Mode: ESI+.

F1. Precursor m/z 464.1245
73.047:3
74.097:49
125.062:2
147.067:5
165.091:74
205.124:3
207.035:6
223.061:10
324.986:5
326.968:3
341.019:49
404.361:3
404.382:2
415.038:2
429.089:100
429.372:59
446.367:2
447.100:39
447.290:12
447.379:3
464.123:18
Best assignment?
Reads as siloxane background ion. Confidence 0.95. Retention time: 3.6 min.

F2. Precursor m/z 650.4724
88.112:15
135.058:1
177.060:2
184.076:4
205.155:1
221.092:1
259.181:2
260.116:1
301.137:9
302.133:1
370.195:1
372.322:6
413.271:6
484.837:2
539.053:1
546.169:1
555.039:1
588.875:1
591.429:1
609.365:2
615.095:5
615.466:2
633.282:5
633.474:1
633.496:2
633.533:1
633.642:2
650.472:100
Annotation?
Low-mass fragments fit 88.112 C5H14N+. Retention time: 4.0 min.

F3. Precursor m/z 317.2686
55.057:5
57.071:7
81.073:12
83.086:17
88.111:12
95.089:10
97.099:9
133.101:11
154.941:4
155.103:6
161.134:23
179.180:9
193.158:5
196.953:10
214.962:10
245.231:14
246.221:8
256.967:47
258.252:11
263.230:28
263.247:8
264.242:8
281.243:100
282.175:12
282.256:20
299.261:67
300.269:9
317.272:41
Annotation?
The ion is C18H37O4+. A better scan would help confirm this. Retention time: 2.8 min.

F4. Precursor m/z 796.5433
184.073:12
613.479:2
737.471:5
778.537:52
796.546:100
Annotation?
Ion C44H79NO9P+, likely [M+H]+ of C44H78NO9P; structure open. Confidence 0.76. Retention time: 4.1 min.
Peak assignments: 184.073 = C5H15NO4P+; 737.471 = C41H70O9P+ loss of C3H9N; 778.537 = C44H77NO8P+ loss of H2O; 796.546 = C44H79NO9P+ precursor

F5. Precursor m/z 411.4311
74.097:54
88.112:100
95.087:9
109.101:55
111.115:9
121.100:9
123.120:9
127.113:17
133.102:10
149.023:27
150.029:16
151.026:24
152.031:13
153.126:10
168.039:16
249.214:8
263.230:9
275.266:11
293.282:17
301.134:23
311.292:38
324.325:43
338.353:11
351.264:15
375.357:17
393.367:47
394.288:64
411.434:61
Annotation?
Tentative composition C26H55N2O+. Retention time: 4.5 min.

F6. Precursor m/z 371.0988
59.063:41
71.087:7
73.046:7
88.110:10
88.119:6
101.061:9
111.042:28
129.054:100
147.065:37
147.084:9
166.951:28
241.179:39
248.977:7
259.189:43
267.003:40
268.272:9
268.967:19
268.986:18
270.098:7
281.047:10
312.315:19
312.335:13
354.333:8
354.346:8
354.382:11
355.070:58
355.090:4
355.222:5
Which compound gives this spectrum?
Reads as siloxane background ion. Confidence 0.95. Retention time: 4.0 min.

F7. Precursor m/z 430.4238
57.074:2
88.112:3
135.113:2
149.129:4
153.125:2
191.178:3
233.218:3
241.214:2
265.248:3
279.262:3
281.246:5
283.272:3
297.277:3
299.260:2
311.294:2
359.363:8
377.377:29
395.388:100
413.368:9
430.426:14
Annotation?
Neutral losses: H2O + NH3 to 395.388. Tentative formulas, best first: C26H56NO3+, score 0.26. Retention time: 3.8 min.

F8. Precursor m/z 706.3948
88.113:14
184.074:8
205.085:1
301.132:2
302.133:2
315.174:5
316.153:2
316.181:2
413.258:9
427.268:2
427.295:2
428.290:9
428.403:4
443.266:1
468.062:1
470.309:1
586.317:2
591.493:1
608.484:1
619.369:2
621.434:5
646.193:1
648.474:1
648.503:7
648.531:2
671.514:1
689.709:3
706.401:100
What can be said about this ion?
Low-mass fragments fit 88.113 C5H14N+. Tentative formulas, best first: C41H56NO9+, score 0.13. Retention time: 4.4 min.

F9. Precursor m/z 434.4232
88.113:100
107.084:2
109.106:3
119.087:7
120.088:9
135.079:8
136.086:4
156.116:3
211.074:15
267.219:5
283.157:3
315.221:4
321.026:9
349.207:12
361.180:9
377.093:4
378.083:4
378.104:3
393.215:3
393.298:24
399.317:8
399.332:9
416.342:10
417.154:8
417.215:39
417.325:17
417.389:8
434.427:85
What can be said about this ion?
Low-mass fragments fit 119.087 C9H11+, 88.113 C5H14N+. Retention time: 2.8 min.

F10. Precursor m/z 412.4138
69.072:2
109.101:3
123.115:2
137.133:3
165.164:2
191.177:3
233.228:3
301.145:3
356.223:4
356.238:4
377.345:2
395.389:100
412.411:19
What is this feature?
Neutral losses: NH3 to 395.389. Tentative formulas, best first: C26H54NO2+, score 0.87. Top candidate: [M+H]+ of C26H53NO2. Retention time: 3.7 min.

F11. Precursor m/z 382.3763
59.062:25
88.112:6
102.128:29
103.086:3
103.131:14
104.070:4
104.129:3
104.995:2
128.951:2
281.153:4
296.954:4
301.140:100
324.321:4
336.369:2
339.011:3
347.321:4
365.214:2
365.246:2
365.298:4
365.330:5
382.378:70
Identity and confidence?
Low-mass fragments fit 102.128 C6H16N+, 88.112 C5H14N+. Retention time: 4.5 min.

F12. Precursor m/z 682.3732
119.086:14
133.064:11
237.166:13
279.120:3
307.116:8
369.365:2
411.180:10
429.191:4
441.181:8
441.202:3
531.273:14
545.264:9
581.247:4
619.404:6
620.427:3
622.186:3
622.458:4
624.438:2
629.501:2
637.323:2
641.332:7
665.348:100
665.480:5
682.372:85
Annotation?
Neutral losses: NH3 to 665.348. Low-mass fragments fit 119.086 C9H11+. Retention time: 3.8 min.

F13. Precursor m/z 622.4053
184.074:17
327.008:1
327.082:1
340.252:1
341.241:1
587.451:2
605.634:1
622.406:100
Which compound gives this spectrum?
Probably PC 23:1;O, C31H60NO9P, as [M+H]+. Confidence 0.72. Retention time: 2.9 min.
Peak assignments: 184.074 = C5H15NO4P+; 622.406 = C31H61NO9P+ precursor

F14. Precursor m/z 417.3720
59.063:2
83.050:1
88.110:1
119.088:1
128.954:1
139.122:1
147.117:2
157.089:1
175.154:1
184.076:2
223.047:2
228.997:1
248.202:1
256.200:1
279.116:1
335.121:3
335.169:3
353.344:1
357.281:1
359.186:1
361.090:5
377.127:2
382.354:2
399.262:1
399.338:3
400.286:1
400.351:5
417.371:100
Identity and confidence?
Low-mass fragments fit 147.117 C11H15+. Retention time: 3.8 min.

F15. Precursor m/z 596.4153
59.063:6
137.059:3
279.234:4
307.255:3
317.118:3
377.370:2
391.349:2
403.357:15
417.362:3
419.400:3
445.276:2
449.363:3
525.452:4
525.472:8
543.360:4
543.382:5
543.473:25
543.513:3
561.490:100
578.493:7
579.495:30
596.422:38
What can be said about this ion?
Tentative composition C33H58NO8+. Much of the strong signal is not assigned to this ion. Retention time: 3.0 min.

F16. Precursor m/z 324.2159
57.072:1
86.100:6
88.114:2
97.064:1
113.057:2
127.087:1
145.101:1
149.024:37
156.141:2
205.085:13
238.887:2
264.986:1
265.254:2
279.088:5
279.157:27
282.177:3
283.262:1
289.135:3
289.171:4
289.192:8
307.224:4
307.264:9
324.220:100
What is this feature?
Tentative composition C18H30NO4+. This spectrum alone may not be enough to confirm it. Retention time: 3.1 min.

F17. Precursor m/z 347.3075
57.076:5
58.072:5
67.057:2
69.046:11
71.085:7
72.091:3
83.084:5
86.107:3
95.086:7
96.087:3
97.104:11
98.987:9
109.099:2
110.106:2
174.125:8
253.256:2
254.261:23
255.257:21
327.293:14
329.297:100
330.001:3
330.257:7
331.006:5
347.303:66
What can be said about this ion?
Neutral losses: H2O to 329.297. Tentative formulas, best first: C22H39N2O+, score 0.51; C20H44O2P+, score 0.14. Top candidate: [M+H]+ of C22H38N2O. Under C22H39N2O+: assigned ions: 329.297 C22H37N2+, 95.086 C7H11+, 71.085 C5H11+. Retention time: 3.3 min.

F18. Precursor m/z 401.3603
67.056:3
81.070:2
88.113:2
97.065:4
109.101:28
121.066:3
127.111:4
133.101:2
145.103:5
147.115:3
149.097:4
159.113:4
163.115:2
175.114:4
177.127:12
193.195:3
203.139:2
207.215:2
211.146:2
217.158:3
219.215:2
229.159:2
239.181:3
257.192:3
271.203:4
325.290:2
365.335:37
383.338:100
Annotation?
Tentative composition C24H49O4+. A better scan would help confirm this. Retention time: 3.7 min.

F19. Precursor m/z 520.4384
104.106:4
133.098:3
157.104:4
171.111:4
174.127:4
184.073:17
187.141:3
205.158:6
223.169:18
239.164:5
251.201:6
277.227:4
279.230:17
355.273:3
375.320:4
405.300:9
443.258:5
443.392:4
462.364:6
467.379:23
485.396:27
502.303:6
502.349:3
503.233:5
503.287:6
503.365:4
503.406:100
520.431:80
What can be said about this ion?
Tentative formulas, best first: C32H58NO4+, score 0.51. Under C32H58NO4+: fragment formulas: 503.406 C32H55O4+, 485.396 C32H53O3+, 405.300 C25H41O4+, 279.230 C18H31O2+, 251.201 C16H27O2+, 239.164 C14H23O3+, 223.169 C14H23O2+, 205.158 C14H21O+. Retention time: 3.0 min.

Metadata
Run type: pooled QC
Study: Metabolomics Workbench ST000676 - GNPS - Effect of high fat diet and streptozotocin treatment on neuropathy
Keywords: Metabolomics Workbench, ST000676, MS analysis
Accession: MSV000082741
